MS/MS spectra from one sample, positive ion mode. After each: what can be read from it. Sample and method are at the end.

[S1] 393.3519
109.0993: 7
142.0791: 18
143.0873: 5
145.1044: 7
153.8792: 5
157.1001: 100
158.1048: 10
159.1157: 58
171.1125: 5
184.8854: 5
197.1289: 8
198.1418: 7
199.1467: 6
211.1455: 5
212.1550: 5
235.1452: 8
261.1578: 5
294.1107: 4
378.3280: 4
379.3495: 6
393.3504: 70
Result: Ion formula probably C29H45+. This ion alone may not settle the call. RT = 514 s.
Annotated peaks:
393.3504 C29H45+ precursor
199.1467 C15H19+
159.1157 C12H15+
157.1001 C12H13+

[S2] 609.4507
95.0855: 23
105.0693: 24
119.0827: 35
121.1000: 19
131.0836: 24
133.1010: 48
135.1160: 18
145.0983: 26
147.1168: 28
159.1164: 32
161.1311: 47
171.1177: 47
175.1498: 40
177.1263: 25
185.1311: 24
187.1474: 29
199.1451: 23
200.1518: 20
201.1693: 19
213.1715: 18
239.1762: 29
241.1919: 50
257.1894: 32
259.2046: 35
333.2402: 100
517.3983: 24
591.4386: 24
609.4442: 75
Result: Candidate ion formulas, none certain: C37H62NaO5+, score 0.14. Neutral losses: H2O to 591.4386. Low-mass fragments fit 171.1177 C13H15+, 147.1168 C11H15+, 95.0855 C7H11+. RT = 504 s

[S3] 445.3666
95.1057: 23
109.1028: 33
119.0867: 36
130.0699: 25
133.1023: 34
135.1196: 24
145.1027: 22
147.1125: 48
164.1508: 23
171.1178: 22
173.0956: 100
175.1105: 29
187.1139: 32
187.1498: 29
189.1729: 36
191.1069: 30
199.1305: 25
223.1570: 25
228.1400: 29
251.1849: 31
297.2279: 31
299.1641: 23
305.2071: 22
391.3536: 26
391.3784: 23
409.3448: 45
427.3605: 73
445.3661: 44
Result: Composition C29H49O3+; not identified further. Much of the strong signal is not assigned to this ion. RT = 514 s

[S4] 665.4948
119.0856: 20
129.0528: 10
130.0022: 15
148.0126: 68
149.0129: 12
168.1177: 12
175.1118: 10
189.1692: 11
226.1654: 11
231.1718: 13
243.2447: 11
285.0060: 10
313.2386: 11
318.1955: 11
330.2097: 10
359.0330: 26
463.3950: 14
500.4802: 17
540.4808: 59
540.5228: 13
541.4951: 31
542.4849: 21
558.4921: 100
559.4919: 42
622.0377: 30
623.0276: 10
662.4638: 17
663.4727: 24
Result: Ion formula probably C36H71N2NaO5P+. This ion alone may not settle the call. RT = 525 s

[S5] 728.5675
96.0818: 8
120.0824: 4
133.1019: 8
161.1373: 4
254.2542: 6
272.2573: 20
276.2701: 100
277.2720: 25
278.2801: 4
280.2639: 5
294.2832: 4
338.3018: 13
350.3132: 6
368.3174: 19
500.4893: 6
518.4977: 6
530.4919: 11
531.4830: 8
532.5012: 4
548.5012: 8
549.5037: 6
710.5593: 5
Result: Probably HexCer 35:2;O3, C41H77NO9, as [M+H]+. RT = 530 s.
Annotated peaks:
710.5593 C41H76NO8+
549.5037 C39H65O+
548.5012 C35H66NO3+
530.4919 C35H64NO2+
518.4977 C34H64NO2+
368.3174 C22H42NO3+
280.2639 C18H34NO+
276.2701 C19H34N+
272.2573 C16H34NO2+
133.1019 C10H13+
96.0818 C6H10N+

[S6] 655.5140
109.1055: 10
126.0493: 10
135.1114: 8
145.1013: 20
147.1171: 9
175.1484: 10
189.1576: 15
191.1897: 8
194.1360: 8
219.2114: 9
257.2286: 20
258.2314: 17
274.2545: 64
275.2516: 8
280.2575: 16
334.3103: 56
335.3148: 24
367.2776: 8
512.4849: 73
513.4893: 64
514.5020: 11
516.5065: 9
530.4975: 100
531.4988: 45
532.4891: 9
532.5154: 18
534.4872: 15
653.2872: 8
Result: Low-mass fragments fit 147.1171 C11H15+, 145.1013 C11H13+. RT = 512 s

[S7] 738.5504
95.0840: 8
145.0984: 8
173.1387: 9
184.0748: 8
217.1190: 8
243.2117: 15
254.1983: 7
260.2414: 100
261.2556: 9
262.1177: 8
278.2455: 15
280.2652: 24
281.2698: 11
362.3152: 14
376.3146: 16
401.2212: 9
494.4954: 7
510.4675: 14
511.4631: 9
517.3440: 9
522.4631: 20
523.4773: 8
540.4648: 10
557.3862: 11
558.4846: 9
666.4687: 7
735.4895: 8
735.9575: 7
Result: Ion formula probably C42H76NO9+. A better scan would help confirm this. RT = 524 s

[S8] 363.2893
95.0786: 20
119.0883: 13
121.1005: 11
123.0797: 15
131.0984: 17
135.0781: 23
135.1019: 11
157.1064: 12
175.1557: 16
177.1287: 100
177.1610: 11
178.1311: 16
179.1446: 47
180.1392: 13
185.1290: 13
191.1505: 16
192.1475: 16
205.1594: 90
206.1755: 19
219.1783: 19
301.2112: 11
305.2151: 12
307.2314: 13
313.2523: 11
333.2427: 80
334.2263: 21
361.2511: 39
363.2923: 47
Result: Ion formula probably C23H39O3+. RT = 516 s.
Annotated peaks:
363.2923 C23H39O3+ precursor
333.2427 C21H33O3+
313.2523 C22H33O+
205.1594 C14H21O+
179.1446 C12H19O+
177.1287 C12H17O+
135.1019 C6H15O3+
123.0797 C8H11O+
121.1005 C9H13+

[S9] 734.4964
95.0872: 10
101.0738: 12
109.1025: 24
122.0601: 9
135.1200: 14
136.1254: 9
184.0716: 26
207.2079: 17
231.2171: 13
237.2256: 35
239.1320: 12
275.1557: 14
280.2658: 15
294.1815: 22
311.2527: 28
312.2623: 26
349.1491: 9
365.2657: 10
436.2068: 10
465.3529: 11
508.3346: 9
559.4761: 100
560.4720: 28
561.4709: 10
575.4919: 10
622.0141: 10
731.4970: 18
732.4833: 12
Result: Ion formula probably C38H73NO10P+. Likely class: Glycerophospholipids. RT = 506 s.
Annotated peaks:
561.4709 C32H65O7+
559.4761 C36H63O4+
465.3529 C28H50O3P+
436.2068 C19H35NO8P+
294.1815 C13H29NO4P+
280.2658 C18H34NO+
109.1025 C8H13+

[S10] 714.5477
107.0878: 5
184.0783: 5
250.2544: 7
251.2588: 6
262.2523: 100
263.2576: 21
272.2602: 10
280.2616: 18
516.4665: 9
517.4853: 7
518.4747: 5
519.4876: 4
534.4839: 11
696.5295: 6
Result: Likely formula C40H75NO9 ([M+H]+, ion C40H76NO9+). Likely class: Sphingolipids. RT = 520 s.
Annotated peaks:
517.4853 C31H65O5+
516.4665 C30H62NO5+
280.2616 C18H34NO+
272.2602 C16H34NO2+
262.2523 C18H32N+
250.2544 C17H32N+

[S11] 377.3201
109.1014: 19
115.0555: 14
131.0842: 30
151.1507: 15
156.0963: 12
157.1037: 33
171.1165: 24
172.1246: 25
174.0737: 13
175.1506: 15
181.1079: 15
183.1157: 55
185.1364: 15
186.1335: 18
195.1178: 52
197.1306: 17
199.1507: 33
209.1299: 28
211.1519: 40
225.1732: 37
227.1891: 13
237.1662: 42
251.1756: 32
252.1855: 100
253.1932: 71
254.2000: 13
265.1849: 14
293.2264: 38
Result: Ion formula probably C28H41+. This ion alone may not settle the call. RT = 538 s

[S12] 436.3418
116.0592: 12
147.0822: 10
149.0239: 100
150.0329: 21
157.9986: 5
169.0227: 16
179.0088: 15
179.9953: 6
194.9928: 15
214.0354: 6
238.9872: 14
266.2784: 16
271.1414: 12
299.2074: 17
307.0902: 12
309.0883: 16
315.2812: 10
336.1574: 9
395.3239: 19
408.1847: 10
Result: Ion formula probably C26H46NO4+. Much of the strong signal is not assigned to this ion. RT = 508 s

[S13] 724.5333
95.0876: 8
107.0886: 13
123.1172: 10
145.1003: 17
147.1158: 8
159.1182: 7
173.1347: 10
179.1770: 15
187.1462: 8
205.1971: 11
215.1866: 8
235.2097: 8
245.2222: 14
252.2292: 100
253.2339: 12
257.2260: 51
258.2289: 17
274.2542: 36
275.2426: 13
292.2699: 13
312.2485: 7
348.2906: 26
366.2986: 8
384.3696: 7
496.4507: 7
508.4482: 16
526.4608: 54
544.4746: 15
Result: Composition C41H74NO9+; not identified further. RT = 506 s.
Annotated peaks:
544.4746 C35H62NO3+
526.4608 C35H60NO2+
496.4507 C34H58NO+
366.2986 C22H40NO3+
348.2906 C22H38NO2+
274.2542 C19H32N+
257.2260 C19H29+
205.1971 C15H25+
159.1182 C12H15+
147.1158 C11H15+
145.1003 C11H13+
123.1172 C9H15+

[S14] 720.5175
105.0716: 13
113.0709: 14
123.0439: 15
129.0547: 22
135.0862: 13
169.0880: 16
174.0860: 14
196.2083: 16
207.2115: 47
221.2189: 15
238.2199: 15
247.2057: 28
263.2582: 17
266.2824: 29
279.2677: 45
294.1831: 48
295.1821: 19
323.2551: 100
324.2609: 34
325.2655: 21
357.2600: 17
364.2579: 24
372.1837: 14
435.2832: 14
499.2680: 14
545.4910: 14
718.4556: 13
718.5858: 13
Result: Low-mass fragments fit 174.0860 C6H12N3O3+, 113.0709 C5H9N2O+. RT = 526 s

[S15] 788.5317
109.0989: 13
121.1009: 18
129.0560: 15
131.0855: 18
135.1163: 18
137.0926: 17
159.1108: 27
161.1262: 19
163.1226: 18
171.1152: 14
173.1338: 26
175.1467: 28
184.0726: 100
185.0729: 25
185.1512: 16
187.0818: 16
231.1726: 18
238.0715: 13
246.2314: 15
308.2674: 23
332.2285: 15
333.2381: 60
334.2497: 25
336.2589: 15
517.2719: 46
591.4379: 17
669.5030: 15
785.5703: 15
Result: Low-mass fragments fit 131.0855 C10H11+. RT = 504 s

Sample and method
Source: Oculina patagonica
Mass spectrometer: maXis
Run details: method: C18 reversed phase, ESI positive, maXis Q-TOF; material: coral tissue; treatment: coral with the two vibrios in separate membranes; setting: 20 °C
Dataset: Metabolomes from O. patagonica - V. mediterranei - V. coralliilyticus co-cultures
Keywords: Coral, vibrio, Coral bleaching
MassIVE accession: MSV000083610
